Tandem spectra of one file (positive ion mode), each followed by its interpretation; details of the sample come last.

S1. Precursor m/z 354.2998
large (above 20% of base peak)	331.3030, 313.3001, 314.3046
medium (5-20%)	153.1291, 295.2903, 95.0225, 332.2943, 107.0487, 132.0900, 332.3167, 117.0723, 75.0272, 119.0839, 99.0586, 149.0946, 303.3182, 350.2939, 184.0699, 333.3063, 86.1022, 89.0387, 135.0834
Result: Best ion formula, uncertain: C21H40NO3+. Some main peaks are unassigned, so the spectrum may be mixed. RT = 8.1 min

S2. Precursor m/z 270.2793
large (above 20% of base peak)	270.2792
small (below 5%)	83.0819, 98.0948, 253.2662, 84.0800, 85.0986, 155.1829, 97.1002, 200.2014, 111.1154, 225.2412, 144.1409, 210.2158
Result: Best ion formula, uncertain: C17H36NO+. RT = 8.1 min

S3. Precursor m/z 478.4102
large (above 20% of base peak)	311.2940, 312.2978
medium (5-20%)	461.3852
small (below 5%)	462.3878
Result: Composition C26H56NO6+; not identified further. Some main peaks are unassigned, so the spectrum may be mixed. RT = 8.2 min

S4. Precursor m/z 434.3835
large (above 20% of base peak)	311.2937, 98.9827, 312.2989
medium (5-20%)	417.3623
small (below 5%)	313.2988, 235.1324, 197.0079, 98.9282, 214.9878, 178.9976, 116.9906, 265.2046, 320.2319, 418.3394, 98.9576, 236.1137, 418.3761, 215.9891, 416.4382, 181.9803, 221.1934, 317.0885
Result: Composition C24H52NO5+; not identified further. Some main peaks are unassigned, so the spectrum may be mixed. RT = 8.2 min

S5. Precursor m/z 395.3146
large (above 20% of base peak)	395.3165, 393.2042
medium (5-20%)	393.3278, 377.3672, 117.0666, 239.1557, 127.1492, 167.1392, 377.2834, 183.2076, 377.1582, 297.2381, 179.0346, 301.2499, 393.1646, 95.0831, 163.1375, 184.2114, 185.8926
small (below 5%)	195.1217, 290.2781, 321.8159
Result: Best ion formula, uncertain: C24H43O4+. A better scan would help confirm this. RT = 8.2 min

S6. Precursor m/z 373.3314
large (above 20% of base peak)	311.2952 [C20H39O2+ loss of C2H6O2], 312.2988
medium (5-20%)	353.3576, 371.2428, 371.3300, 342.8794, 162.1027, 162.0647
small (below 5%)	243.0154, 283.2550, 83.0813, 285.8086, 95.0806, 356.0713, 312.0251, 357.0718, 354.3753, 355.0781, 373.3347
Result: [M+H]+ of C22H44O4; probably 2-(2-hydroxyethoxy)ethyl octadecanoate, CCCCCCCCCCCCCCCCCC(=O)OCCOCCO or a near isomer. Likely class: Fatty Acyls. A better scan would help confirm this. (p = 0.72). RT = 8.2 min.
Structure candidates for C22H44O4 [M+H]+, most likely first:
- 72% 2-(2-hydroxyethoxy)ethyl octadecanoate, CCCCCCCCCCCCCCCCCC(=O)OCCOCCO
- 3% 2-(2-hydroxyethoxy)ethyl 16-methylheptadecanoate, CC(C)CCCCCCCCCCCCCCC(=O)OCCOCCO
- 25% not listed

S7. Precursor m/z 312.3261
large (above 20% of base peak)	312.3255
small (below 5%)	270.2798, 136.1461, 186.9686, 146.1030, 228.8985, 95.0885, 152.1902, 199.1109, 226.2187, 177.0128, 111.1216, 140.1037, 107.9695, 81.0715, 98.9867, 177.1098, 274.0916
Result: Best ion formula, uncertain: C20H42NO+. RT = 8.2 min

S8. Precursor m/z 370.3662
large (above 20% of base peak)	352.3560 [C23H46NO+ loss of H2O], 353.3598
medium (5-20%)	244.7312, 83.0906, 368.4217, 355.0598, 368.3529, 352.2831, 165.1235, 336.7122, 351.1981, 368.4006, 368.2490, 250.9720, 324.2170, 337.3431
small (below 5%)	299.0303, 334.3267, 355.1743, 295.3167, 308.3229, 355.3213
Result: Best ion formula, uncertain: C23H48NO2+. A better scan would help confirm this. (p = 0.87). RT = 8.3 min

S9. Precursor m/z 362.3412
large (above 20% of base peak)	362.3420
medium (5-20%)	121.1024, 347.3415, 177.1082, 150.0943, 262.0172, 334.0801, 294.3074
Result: Composition C24H44NO+; not identified further. RT = 8.3 min

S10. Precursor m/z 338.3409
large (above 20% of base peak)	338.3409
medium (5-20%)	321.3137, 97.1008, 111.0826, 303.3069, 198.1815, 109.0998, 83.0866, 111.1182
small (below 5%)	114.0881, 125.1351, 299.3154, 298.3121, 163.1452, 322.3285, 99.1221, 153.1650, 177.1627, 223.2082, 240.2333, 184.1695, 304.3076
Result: Composition C22H44NO+; not identified further. A better scan would help confirm this. RT = 8.3 min

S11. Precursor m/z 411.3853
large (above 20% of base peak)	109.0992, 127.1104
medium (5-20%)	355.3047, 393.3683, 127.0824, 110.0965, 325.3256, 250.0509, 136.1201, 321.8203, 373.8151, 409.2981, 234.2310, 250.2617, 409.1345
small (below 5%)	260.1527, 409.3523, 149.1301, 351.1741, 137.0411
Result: Composition C26H51O3+; not identified further. A better scan would help confirm this. Some main peaks are unassigned, so the spectrum may be mixed. RT = 8.3 min

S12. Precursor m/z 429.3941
large (above 20% of base peak)	109.1004 [C8H13+], 127.1101
medium (5-20%)	393.3740 [C26H49O2+ loss of 2 H2O], 110.1035, 267.2701, 81.0706 [C6H9+], 394.3757
small (below 5%)	411.3774, 427.3059, 427.2481, 412.3958, 395.3887, 393.3324
Result: Composition C26H53O4+; not identified further. A better scan would help confirm this. (p = 0.91). RT = 8.4 min

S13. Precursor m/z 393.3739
large (above 20% of base peak)	109.1013 [C8H13+]
medium (5-20%)	149.0223, 123.1165 [C9H15+], 267.2659, 110.1055, 95.0878, 81.0707 [C6H9+]
small (below 5%)	165.1709, 167.0319, 199.1592, 110.0935, 127.1491, 209.0744, 119.0855, 137.1291, 393.3764 [C26H49O2+ (precursor)], 335.1652
Result: Best ion formula, uncertain: C26H49O2+. A better scan would help confirm this. (p = 0.84). RT = 8.4 min

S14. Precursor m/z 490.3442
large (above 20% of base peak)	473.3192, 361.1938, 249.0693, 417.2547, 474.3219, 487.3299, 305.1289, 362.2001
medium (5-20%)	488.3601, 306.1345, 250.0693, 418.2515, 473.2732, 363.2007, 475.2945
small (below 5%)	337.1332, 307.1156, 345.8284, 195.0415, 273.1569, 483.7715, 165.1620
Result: Best ion formula, uncertain: C31H44N3O2+. A better scan would help confirm this. RT = 8.4 min

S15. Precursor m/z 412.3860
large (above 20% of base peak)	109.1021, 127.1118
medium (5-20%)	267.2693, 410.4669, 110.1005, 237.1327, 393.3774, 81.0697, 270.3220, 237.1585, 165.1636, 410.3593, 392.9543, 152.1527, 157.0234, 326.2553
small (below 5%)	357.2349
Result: Best ion formula, uncertain: C26H51O3+. The selected precursor is its M+1 isotope peak. RT = 8.4 min

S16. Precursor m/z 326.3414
large (above 20% of base peak)	326.3411 [C21H44NO+ (precursor)], 284.2949 [C18H38NO+ loss of C3H6]
medium (5-20%)	285.2995, 284.2613
small (below 5%)	324.3232, 283.1572, 85.0964, 175.9753, 171.1179, 172.1734, 197.8819, 287.1057, 261.8923, 282.3082, 284.1585, 115.0726, 86.0989, 271.3137, 284.2321
Result: Best ion formula, uncertain: C21H44NO+. (p = 0.80). RT = 8.4 min.
Structure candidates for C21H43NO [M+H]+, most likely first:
- 12% N-propan-2-yloctadecanamide, CCCCCCCCCCCCCCCCCC(=O)NC(C)C
- 10% 16-methyl-N-propan-2-ylheptadecanamide, CC(C)CCCCCCCCCCCCCCC(=O)NC(C)C
- 78% not listed

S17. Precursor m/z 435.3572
large (above 20% of base peak)	98.9830 [H4O4P+]
medium (5-20%)	433.3098, 116.9952, 191.1075, 197.0035, 213.0062, 267.1708 [C12H28O4P+], 177.1694
small (below 5%)	194.9913, 228.9977, 230.0078, 214.9860, 248.0127, 357.2250, 281.1150, 227.1777, 298.1039, 86.1046, 338.0929, 194.9624, 146.1029, 198.9895
Result: C24H52O4P+; most likely C24H51O4P as [M+H]+. No structure assigned. A better scan would help confirm this. (p = 0.80). RT = 8.4 min.
Structure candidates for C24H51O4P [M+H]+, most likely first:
- 31% Tris(2-ethylhexyl)phosphate, CCCCC(CC)COP(=O)(OCC(CC)CCCC)OCC(CC)CCCC
- 5% didodecyl hydrogen phosphate, CCCCCCCCCCCCOP(=O)(O)OCCCCCCCCCCCC
- 3% trioctyl phosphate, CCCCCCCCOP(=O)(OCCCCCCCC)OCCCCCCCC
- 61% not listed

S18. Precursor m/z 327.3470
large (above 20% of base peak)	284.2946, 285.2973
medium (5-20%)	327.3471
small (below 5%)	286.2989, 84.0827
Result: Best ion formula, uncertain: C21H44NO+. The selected precursor is its M+1 isotope peak. (p = 0.85). RT = 8.5 min

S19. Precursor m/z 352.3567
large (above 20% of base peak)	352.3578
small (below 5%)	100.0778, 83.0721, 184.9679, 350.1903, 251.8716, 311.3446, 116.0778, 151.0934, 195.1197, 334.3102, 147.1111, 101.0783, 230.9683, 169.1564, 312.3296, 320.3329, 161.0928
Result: Best ion formula, uncertain: C23H46NO+. A better scan would help confirm this. RT = 8.5 min

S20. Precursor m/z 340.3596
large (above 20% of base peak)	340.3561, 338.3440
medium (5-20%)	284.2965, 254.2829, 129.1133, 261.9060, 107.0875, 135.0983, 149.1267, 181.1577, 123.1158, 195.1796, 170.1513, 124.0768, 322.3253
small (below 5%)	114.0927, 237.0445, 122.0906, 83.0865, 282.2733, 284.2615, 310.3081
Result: Best ion formula, uncertain: C22H46NO+. A better scan would help confirm this. RT = 8.5 min

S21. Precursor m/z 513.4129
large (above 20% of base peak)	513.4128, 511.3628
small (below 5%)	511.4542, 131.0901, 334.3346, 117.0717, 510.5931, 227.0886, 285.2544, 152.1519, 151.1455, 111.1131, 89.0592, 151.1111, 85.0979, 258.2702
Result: Best ion formula, uncertain: C28H58NaO6+. Another ion of the same compound would help confirm this. RT = 8.5 min

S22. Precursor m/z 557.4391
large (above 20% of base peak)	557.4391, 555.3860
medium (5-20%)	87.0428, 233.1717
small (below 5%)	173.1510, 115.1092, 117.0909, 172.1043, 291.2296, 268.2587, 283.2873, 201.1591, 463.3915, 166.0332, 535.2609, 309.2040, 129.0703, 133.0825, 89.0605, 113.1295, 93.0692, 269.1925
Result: Best ion formula, uncertain: C30H62NaO7+. Another ion of the same compound would help confirm this. RT = 8.5 min

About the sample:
Sample origin: Homo sapiens
Mass spectrometer: maXis
Study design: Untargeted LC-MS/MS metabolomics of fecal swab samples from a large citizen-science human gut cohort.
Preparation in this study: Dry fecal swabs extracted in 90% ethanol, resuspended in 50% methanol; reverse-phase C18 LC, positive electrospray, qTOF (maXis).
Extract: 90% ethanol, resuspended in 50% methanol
Clinical group: unhealthy (not otherwise specified)
Material: feces
Title: AmericanGut3K dataset
